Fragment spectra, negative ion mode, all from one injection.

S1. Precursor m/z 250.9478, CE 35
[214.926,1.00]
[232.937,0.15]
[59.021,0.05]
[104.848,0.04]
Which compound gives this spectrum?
Likely inorganic or metal-containing ion. RT 1144 s.

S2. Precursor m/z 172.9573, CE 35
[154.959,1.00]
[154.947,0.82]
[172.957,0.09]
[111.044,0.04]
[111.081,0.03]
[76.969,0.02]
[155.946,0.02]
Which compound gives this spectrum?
Likely inorganic or metal-containing ion. The spectrum may be mixed. RT 1134 s.

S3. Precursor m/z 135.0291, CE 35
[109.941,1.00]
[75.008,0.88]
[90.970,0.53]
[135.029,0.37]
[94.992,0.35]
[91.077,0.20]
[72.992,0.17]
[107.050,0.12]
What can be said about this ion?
Losses from the precursor: C2H4O2 to 75.008. Small ions: 75.008 C2H3O3-, 72.992 C2HO3-. No confident formula. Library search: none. The spectrum may be mixed. RT 1150 s.

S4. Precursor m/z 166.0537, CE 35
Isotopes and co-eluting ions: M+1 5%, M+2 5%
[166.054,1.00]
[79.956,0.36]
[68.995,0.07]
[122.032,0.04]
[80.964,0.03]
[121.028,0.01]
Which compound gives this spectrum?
Formula candidates: C5H12NO3S- (58% of fragment height). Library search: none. RT 1154 s.

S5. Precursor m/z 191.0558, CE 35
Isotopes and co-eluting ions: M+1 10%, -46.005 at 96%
[173.045,1.00] C7H9O5- (loss of H2O)
[111.007,0.52]
[155.034,0.48] C7H7O4- (loss of 2 H2O)
[87.008,0.34] C3H3O3- (loss of C4H8O3)
[129.055,0.29] C6H9O3- (loss of CH2O3)
[111.044,0.25] C6H7O2- (loss of CH4O4)
[85.028,0.17] C4H5O2- (loss of C3H6O4)
[91.078,0.16] C4H11O2- (loss of C3O4)
[145.050,0.12] C6H9O4- (loss of CH2O2)
[175.000,0.11]
[123.111,0.10]
What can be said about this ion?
Tentative composition C7H11O6-. RT 1178 s.

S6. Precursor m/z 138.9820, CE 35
[94.992,1.00]
[79.956,0.10]
[80.964,0.06] HO3S- (loss of CH2N2O)
[120.972,0.05]
[100.131,0.04]
Identity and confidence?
CH3N2O4S-; most likely CH4N2O4S as [M-H]-. No structure assigned. RT 1140 s.
Ranked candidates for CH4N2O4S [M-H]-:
sulfamoylcarbamic acid, NS(=O)(=O)NC(=O)O (in silico): 14%
not listed: 86%

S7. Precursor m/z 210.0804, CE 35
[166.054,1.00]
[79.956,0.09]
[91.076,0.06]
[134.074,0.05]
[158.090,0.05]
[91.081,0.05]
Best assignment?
Small ions: 91.076 C4H11O2-. Formula candidates: C7H16NO4S- (70% of fragment height). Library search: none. RT 1142 s.

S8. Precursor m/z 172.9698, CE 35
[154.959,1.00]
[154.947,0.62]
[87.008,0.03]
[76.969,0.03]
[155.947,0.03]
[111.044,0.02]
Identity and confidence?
Likely inorganic or metal-containing ion. RT 1182 s.

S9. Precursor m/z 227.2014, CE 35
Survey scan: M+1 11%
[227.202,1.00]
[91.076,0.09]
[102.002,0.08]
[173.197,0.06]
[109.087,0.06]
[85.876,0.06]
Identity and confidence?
Tentative composition C14H27O2-. RT 1167 s.

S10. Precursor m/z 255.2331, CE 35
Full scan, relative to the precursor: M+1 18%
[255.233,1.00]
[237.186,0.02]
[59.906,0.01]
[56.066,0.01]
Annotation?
Tentative composition C16H31O2-. RT 1177 s.

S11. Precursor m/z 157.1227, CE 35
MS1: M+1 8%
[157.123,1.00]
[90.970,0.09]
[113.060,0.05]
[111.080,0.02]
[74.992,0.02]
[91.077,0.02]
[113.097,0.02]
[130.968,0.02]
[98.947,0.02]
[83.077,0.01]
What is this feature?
Losses from the precursor: C2H6O to 111.080. Small ions: 91.077 C4H11O2-. No confident formula. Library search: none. RT 1132 s.

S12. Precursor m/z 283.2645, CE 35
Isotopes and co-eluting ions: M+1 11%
[283.264,1.00] C18H35O2- precursor
[91.075,0.12] C4H11O2- (loss of C14H24)
[74.944,0.08]
[59.050,0.07] C3H7O-
What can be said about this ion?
Tentative composition C18H35O2-. RT 1170 s.
Ranked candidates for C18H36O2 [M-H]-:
stearic acid, CCCCCCCCCCCCCCCCCC(=O)O: 36%
not listed: 64%

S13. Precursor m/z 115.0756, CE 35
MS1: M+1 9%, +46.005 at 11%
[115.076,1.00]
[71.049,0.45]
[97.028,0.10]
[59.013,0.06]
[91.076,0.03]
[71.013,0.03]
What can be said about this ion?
Losses from the precursor: C4H8 to 59.013. Formula candidates: C6H11O2- (80% of fragment height). Top candidate: [M-H]- of C6H12O2. If C6H11O2-: main product ions: 71.049 C4H7O-, 71.013 C3H3O2-, 59.013 C2H3O2-. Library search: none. RT 1142 s.

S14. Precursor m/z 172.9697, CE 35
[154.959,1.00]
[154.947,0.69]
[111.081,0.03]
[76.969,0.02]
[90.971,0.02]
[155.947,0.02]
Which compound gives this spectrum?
Likely inorganic or metal-containing ion. The spectrum may be mixed. RT 1137 s.

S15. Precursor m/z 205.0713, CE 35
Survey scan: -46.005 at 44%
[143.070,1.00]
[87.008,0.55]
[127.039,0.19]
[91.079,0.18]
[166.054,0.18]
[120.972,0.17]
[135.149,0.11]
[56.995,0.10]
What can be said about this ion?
Composition C8H13O6-; not identified further. RT 1169 s.

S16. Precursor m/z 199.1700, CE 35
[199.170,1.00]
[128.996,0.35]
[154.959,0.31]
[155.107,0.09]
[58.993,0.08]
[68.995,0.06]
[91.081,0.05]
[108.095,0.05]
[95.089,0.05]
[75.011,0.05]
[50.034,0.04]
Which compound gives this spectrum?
Composition C12H23O2-; not identified further. The spectrum may be mixed. RT 1165 s.

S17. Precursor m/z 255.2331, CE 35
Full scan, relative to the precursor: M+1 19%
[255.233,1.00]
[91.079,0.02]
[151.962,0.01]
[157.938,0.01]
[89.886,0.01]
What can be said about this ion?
Tentative composition C16H31O2-. RT 1132 s.

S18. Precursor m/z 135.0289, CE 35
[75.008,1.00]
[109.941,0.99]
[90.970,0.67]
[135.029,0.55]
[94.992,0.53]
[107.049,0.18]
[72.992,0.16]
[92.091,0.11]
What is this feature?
Losses from the precursor: C2H4O2 to 75.008. Small ions: 75.008 C2H3O3-, 72.992 C2HO3-. No confident formula. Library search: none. The spectrum may be mixed. RT 1172 s.

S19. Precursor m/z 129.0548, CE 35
[129.055,1.00] C6H9O3- precursor
[85.028,0.62] C4H5O2- (loss of C2H4O)
[111.044,0.53] C6H7O2- (loss of H2O)
[58.993,0.37]
[59.013,0.26] C2H3O2- (loss of C4H6O)
[68.995,0.24]
[83.049,0.24] C5H7O- (loss of CH2O2)
[85.065,0.21] C5H9O- (loss of CO2)
Which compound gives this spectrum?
Tentative composition C6H9O3-. The spectrum may be mixed. RT 1137 s.

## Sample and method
Sample origin: Mus musculus
Mass spectrometer: Thermo Q Exactive Orbitrap
Study design: Primary NK cells from human blood and mouse spleen were profiled by metabolomics either freshly isolated or after 3 days of IL-2/IL-15 culture. The design compares naive and cytokine-activated NK cells.
Material: primary NK cells from spleen
Treatment: IL-2 and IL-15 stimulation
Study: Primary human and mouse NK cell metabolomics
Repository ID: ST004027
